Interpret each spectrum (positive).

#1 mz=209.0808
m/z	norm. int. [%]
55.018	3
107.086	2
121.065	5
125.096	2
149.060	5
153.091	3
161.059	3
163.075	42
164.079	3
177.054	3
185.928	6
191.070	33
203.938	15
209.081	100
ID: Small ions: 121.065 C8H9O+, 107.086 C8H11+, 55.018 C3H3O+. RT = 203 s

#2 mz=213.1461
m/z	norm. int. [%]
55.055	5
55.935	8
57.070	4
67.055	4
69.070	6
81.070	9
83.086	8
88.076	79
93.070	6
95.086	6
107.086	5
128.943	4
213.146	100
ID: Small ions: 57.070 C4H9+. RT = 203 s

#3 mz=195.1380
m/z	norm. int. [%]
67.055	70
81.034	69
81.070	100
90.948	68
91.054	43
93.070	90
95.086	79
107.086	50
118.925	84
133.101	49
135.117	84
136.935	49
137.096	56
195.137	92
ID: Small ions: 107.086 C8H11+, 95.086 C7H11+, 93.070 C7H9+, 91.054 C7H7+, 81.070 C6H9+, 81.034 C5H5O+, 67.055 C5H7+. RT = 203 s

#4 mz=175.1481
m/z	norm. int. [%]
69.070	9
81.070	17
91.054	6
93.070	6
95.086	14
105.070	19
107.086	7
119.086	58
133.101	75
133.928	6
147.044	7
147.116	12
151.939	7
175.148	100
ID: Small ions: 119.086 C9H11+, 107.086 C8H11+, 105.070 C8H9+, 95.086 C7H11+, 93.070 C7H9+, 91.054 C7H7+, 81.070 C6H9+, 69.070 C5H9+. RT = 203 s

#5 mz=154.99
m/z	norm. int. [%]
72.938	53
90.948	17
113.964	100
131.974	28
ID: Likely inorganic or metal-containing ion. Estimated probability 0.80. RT = 205 s

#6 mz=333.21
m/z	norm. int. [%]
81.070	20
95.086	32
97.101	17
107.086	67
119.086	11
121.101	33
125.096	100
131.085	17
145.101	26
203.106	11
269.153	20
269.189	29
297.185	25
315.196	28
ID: Small ions: 145.101 C11H13+, 131.085 C10H11+, 125.096 C8H13O+, 119.086 C9H11+, 107.086 C8H11+, 97.101 C7H13+, 95.086 C7H11+, 81.070 C6H9+. RT = 206 s

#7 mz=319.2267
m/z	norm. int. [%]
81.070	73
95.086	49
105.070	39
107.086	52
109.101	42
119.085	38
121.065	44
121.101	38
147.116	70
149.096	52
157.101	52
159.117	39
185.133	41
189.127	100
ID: Small ions: 159.117 C12H15+, 157.101 C12H13+, 147.116 C11H15+, 121.065 C8H9O+, 119.085 C9H11+, 109.101 C8H13+, 107.086 C8H11+, 105.070 C8H9+, 95.086 C7H11+, 81.070 C6H9+. RT = 207 s

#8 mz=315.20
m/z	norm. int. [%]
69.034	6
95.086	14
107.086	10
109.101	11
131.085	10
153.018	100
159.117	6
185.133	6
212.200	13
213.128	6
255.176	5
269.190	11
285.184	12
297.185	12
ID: Small ions: 109.101 C8H13+, 107.086 C8H11+, 95.086 C7H11+, 69.034 C4H5O+. RT = 208 s

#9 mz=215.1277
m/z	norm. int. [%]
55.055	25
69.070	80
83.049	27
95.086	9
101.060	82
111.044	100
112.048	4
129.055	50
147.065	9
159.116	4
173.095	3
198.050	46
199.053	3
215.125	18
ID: Small ions: 129.055 C6H9O3+, 111.044 C6H7O2+, 101.060 C5H9O2+, 95.086 C7H11+, 83.049 C5H7O+, 69.070 C5H9+, 55.055 C4H7+. RT = 210 s

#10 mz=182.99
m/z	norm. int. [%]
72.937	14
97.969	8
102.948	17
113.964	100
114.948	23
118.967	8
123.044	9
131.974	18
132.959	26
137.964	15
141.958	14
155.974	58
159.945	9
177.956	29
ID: Likely inorganic or metal-containing ion. Estimated probability 0.80. RT = 211 s

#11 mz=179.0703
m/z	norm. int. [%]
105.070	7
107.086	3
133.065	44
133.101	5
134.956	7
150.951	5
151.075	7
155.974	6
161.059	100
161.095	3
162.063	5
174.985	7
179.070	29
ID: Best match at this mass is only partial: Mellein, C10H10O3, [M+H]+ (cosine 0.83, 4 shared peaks). Small ions: 105.070 C8H9+. RT = 213 s

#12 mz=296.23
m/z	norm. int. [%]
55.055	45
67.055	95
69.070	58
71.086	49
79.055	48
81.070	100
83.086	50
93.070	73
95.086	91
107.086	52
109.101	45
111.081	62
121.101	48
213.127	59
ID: Tentatively the lipid FA 18:3;O (C18H30O3, [M+H]+). The selected precursor is its M+1 isotope peak. Estimated probability 0.52. RT = 214 s

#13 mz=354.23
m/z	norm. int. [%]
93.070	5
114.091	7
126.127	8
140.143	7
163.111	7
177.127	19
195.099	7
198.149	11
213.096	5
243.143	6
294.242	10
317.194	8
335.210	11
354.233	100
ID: Small ions: 140.143 C9H18N+, 126.127 C8H16N+, 93.070 C7H9+. RT = 214 s

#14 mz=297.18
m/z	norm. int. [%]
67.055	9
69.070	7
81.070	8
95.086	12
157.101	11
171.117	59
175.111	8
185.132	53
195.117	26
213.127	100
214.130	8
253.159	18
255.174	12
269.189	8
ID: Small ions: 95.086 C7H11+, 81.070 C6H9+, 69.070 C5H9+, 67.055 C5H7+. RT = 215 s

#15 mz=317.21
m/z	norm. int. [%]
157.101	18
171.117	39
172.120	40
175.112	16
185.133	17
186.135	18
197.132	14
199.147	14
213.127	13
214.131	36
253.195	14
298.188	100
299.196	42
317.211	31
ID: Small ions: 171.117 C13H15+, 157.101 C12H13+. RT = 215 s

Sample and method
Sample origin: Euphorbiaceae
Instrument: Q-Exactive Plus
Preparation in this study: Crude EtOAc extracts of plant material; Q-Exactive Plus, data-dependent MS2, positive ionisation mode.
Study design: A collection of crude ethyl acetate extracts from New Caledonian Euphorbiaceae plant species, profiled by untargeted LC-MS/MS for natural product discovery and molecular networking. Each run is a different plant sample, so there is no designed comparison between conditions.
Extract: ethyl acetate
Setting: New Caledonia
Method: Q-Exactive Plus, ddMS2, positive mode
Material: plant crude extract
Data set: New Caledonian Euphorbiaceae part1
